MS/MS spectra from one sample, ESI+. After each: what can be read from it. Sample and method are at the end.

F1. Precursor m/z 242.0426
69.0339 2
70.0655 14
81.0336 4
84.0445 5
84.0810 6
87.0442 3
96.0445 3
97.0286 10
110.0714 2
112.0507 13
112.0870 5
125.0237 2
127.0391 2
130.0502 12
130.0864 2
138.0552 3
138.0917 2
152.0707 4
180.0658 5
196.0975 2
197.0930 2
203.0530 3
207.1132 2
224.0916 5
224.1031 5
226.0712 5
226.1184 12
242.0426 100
C8H13KNO5+; most likely C8H13NO5 as [M+K]+. No structure assigned. Another ion of the same compound would help confirm this. Estimated probability 0.77. It comes off at 0.3 min.
Assigned peaks: 69.0339: C4H5O+; 70.0655: C4H8N+; 81.0336: C5H5O+; 84.0445: C4H6NO+; 84.0810: C5H10N+; 87.0442: C4H7O2+; 96.0445: C5H6NO+; 97.0286: C5H5O2+; 125.0237: C6H5O3+; 127.0391: C6H7O3+; 130.0502: C5H8NO3+; 130.0864: C6H12NO2+; 138.0552: C7H8NO2+; 152.0707: C8H10NO2+ loss of H3KO3; 242.0426: precursor

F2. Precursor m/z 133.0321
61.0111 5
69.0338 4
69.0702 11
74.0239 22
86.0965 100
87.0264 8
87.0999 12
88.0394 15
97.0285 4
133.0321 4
By mass alone: 69.0702 C5H9+. It comes off at 0.3 min.

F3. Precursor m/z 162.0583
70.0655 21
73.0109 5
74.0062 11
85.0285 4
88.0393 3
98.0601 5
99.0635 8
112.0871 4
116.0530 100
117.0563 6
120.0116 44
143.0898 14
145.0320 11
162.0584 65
Tentatively S-allyl-L-cysteine, C=CCSCC(N)C(=O)O (C6H11NO2S, [M+H]+). Likely class: Carboxylic acids and derivatives. Estimated probability 0.57. It comes off at 0.4 min.
Ranked candidates for C6H11NO2S [M+H]+: 0.57 S-allyl-L-cysteine, C=CCSCC(N)C(=O)O; 0.05 6-methylthiomorpholine-3-carboxylic acid, CC1CNC(C(=O)O)CS1; 0.03 5-methylthiomorpholine-3-carboxylic acid, CC1CSCC(C(=O)O)N1; 0.35 not listed
Assigned peaks: 70.0655: C4H8N+ loss of C2H4O2S; 73.0109: C3H5S+ loss of C3H7NO2; 74.0062: C2H4NS+ loss of C4H8O2; 98.0601: C5H8NO+ loss of CH4OS; 116.0530: C5H10NS+ loss of CH2O2; 120.0116: C3H6NO2S+ loss of C3H6; 145.0320: C6H9O2S+ loss of NH3; 162.0584: precursor

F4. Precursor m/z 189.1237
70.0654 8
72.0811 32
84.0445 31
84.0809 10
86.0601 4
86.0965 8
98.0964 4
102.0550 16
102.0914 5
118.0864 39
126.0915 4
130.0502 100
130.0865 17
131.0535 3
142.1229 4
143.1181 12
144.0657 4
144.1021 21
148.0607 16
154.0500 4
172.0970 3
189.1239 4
C8H17N2O3+; most likely C8H16N2O3 as [M+H]+. No structure assigned. Estimated probability 0.75. It comes off at 0.4 min.
Assigned peaks: 70.0654: C4H8N+; 72.0811: C4H10N+; 84.0445: C4H6NO+; 84.0809: C5H10N+; 86.0601: C4H8NO+; 86.0965: C5H12N+; 102.0550: C4H8NO2+ loss of C4H9NO; 102.0914: C5H12NO+ loss of C3H5NO2; 118.0864: C5H12NO2+ loss of C3H5NO; 130.0502: C5H8NO3+ loss of C3H9N; 130.0865: C6H12NO2+ loss of C2H5NO; 143.1181: C7H15N2O+ loss of CH2O2; 144.1021: C7H14NO2+ loss of CH3NO; 189.1239: precursor

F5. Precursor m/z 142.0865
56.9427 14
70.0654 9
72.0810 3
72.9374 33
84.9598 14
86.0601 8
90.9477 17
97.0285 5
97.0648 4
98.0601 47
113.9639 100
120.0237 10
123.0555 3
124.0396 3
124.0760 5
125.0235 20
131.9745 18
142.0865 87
Tentative composition C7H12NO2+. Possibly formed in the source. Much of the strong signal is not assigned to this ion. It comes off at 0.4 min.

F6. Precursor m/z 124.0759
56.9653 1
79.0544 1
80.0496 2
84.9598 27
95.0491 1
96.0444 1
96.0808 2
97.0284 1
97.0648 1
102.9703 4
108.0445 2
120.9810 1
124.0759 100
Composition C7H10NO+; not identified further. A better scan would help confirm this. It comes off at 0.4 min.

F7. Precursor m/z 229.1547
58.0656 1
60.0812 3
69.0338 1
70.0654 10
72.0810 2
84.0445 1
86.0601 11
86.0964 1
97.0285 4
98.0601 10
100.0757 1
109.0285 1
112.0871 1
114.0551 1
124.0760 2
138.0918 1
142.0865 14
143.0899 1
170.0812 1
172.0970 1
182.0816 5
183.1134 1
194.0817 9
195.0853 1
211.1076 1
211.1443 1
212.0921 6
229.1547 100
[M]+ of C11H21N2O3, probably Tmap, CC(C(=O)N1CCCC1C(=O)[O-])[N+](C)(C)C. Estimated probability 0.77. It comes off at 0.4 min.
Ranked candidates for C11H20N2O3 [M]+: 0.77 Tmap, CC(C(=O)N1CCCC1C(=O)[O-])[N+](C)(C)C; 0.23 not listed
Assigned peaks: 58.0656: C3H8N+; 60.0812: C3H10N+ protonated trimethylamine; 69.0338: C4H5O+; 70.0654: C4H8N+ pyrrolinium (proline/pyrrolidine immonium); 72.0810: C4H10N+; 84.0445: C4H6NO+; 86.0601: C4H8NO+; 86.0964: C5H12N+; 97.0285: C5H5O2+; 98.0601: C5H8NO+; 100.0757: C5H10NO+; 109.0285: C6H5O2+; 114.0551: C5H8NO2+; 124.0760: C7H10NO+; 138.0918: C8H12NO+ loss of C3H9NO2; 142.0865: C7H12NO2+ loss of C4H9NO; 170.0812: C8H12NO3+ loss of C3H9N; 172.0970: C8H14NO3+ loss of C3H7N; 183.1134: C9H15N2O2+ loss of C2H6O; 211.1443: C11H19N2O2+ loss of H2O; 229.1547: precursor

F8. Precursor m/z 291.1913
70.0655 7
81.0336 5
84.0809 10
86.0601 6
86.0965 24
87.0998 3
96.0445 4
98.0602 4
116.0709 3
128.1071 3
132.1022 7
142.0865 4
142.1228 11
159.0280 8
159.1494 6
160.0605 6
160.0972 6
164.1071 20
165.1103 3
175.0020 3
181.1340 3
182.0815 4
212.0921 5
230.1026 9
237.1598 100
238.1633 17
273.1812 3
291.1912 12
Tentative composition C13H27N2O5+. Estimated probability 0.51. It comes off at 0.4 min.
Ranked candidates for C13H26N2O5 [M+H]+: 0.13 CCC(=O)NCCCCCNCC(=O)C(O)C(O)CO (in silico); 0.87 not listed
Assigned peaks: 70.0655: C4H8N+; 81.0336: C5H5O+; 84.0809: C5H10N+; 86.0601: C4H8NO+; 86.0965: C5H12N+; 132.1022: C6H14NO2+; 142.1228: C8H16NO+; 159.0280: C6H7O5+; 159.1494: C8H19N2O+; 160.0605: C6H10NO4+; 160.0972: C7H14NO3+; 164.1071: C10H14NO+; 237.1598: C13H21N2O2+ loss of 3 H2O; 291.1912: precursor

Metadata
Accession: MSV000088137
